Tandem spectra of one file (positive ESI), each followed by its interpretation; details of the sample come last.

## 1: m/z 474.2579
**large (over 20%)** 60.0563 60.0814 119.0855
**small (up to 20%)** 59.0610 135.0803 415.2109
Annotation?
Fragments with one fitting formula: 119.0855 C9H11+, 60.0814 C3H10N+, 59.0610 C2H7N2+. Formula candidates: C25H36N3O6+ (score 0.42, explains 100%). Elutes at 40 s.

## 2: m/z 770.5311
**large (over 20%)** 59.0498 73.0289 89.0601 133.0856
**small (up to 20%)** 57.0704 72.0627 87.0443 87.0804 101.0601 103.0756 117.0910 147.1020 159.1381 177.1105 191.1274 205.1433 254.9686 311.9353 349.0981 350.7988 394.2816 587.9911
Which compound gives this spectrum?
Fragments with one fitting formula: 159.1381 C9H19O2+, 147.1020 C7H15O3+, 117.0910 C6H13O2+, 103.0756 C5H11O2+, 101.0601 C5H9O2+, 89.0601 C4H9O2+, 87.0443 C4H7O2+, 73.0289 C3H5O2+, 59.0498 C3H7O+, 57.0704 C4H9+. Elutes at 49 s.

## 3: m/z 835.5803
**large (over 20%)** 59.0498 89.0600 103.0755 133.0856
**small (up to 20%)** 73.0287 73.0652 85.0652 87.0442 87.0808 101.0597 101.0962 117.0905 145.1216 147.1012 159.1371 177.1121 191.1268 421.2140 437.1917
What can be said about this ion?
Fragments with one fitting formula: 103.0755 C5H11O2+, 101.0597 C5H9O2+, 89.0600 C4H9O2+, 87.0808 C5H11O+, 87.0442 C4H7O2+, 73.0652 C4H9O+, 59.0498 C3H7O+. Elutes at 49 s.

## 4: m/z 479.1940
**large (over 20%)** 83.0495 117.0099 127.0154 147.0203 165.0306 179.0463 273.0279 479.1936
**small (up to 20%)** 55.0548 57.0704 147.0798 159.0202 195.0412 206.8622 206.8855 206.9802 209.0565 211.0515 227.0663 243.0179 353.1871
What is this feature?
Fragments with one fitting formula: 83.0495 C5H7O+, 57.0704 C4H9+, 55.0548 C4H7+. Elutes at 70 s.

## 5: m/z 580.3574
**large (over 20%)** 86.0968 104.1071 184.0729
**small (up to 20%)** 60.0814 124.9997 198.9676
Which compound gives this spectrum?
Likely formula C28H54NO9P ([M+H]+, ion C28H55NO9P+). Likely class: Glycerophospholipids. Elutes at 96 s.
Assigned peaks: 184.0729 C5H15NO4P+ | 124.9997 C2H6O4P+ | 104.1071 C5H14NO+ | 86.0968 C5H12N+ | 60.0814 C3H10N+

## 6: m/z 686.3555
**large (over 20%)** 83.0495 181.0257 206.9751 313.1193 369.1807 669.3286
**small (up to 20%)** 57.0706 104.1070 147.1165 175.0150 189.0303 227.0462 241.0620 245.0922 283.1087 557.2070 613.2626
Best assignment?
Likely formula C34H54O9P2 ([M+NH4]+, ion C34H58NO9P2+). Elutes at 103 s.

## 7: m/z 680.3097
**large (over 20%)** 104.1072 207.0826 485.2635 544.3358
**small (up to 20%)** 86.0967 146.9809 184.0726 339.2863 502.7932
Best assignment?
Fragments with one fitting formula: 104.1072 C5H14NO+, 86.0967 C5H12N+. Elutes at 104 s.

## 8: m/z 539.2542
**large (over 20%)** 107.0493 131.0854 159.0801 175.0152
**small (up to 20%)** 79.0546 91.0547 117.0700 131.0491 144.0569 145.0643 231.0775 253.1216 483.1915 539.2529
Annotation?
Fragments with one fitting formula: 131.0854 C10H11+, 117.0700 C9H9+, 107.0493 C7H7O+, 91.0547 C7H7+, 79.0546 C6H7+. Formula candidates: C31H40O6P+ (score 0.25, explains 100%). Elutes at 109 s.

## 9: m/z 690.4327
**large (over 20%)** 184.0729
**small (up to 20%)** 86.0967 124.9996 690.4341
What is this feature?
Formula candidates: C35H65NO10P+ (score 0.67, explains 95%); C37H65KNO8+ (score 0.09, explains 95%). Top candidate: [M+H]+ of C35H64NO10P. Assuming C35H65NO10P+: fragments: 184.0729 C5H15NO4P+, 124.9996 C2H6O4P+, 86.0967 C5H12N+. Elutes at 124 s.

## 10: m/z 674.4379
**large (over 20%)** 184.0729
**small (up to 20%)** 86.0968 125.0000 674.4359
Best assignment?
Best ion formula, uncertain: C35H65NO9P+. Likely class: Glycerophospholipids. Elutes at 128 s.
Assigned peaks: 674.4359 precursor | 184.0729 C5H15NO4P+ | 125.0000 C2H6O4P+ | 86.0968 C5H12N+

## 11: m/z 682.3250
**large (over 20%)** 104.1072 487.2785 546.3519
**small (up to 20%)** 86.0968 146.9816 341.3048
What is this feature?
Fragments with one fitting formula: 104.1072 C5H14NO+, 86.0968 C5H12N+. Elutes at 148 s.

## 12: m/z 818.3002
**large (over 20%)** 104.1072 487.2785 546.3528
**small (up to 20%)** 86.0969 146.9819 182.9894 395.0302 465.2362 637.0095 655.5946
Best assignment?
Fragments with one fitting formula: 104.1072 C5H14NO+, 86.0969 C5H12N+. Elutes at 149 s.

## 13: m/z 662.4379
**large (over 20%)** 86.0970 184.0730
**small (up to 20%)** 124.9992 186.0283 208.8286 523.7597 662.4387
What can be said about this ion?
Probably PS O-28:2, C34H64NO9P, as [M+H]+. Elutes at 162 s.
Assigned peaks: 662.4387 precursor | 184.0730 C5H15NO4P+ | 124.9992 C2H6O4P+ | 86.0970 C5H12N+

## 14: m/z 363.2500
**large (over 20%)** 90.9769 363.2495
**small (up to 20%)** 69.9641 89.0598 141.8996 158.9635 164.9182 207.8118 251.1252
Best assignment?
Ion formula C20H36NaO4+; adduct and structure open. A better scan would help confirm this. Elutes at 164 s.

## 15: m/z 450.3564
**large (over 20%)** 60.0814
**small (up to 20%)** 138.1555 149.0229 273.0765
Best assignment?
Best ion formula, uncertain: C27H48NO4+. Elutes at 204 s.
Assigned peaks: 149.0229 C8H5O3+ | 60.0814 C3H10N+

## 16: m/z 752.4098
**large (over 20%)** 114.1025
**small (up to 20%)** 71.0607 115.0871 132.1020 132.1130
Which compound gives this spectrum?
Fragments with one fitting formula: 132.1130 C5H14N3O+, 132.1020 C6H14NO2+, 114.1025 C5H12N3+, 71.0607 C3H7N2+. Formula candidates: C41H58N3O10+ (score 0.12, explains 87%). Elutes at 213 s.

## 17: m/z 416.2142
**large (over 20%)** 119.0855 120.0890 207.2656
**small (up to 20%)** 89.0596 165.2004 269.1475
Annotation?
Fragments with one fitting formula: 119.0855 C9H11+, 89.0596 C4H9O2+. Formula candidates: C20H31N3NaO5+ (score 0.13, explains 68%). Elutes at 228 s.

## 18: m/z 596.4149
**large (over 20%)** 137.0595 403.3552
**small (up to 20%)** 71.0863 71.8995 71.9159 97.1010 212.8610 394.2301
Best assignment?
Fragments with one fitting formula: 97.1010 C7H13+, 71.0863 C5H11+. Elutes at 236 s.

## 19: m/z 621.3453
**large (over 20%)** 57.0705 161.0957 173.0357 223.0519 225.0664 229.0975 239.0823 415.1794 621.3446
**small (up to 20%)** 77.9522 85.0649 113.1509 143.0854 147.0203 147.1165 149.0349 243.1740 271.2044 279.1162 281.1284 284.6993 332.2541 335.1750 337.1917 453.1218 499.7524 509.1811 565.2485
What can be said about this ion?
Fragments with one fitting formula: 147.1165 C11H15+, 143.0854 C11H11+, 85.0649 C5H9O+, 57.0705 C4H9+. Elutes at 317 s.

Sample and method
Sample origin: Homo sapiens
Mass spectrometer: Q-Exactive HF
Time: after training
Treatment: after mindfulness training
Project: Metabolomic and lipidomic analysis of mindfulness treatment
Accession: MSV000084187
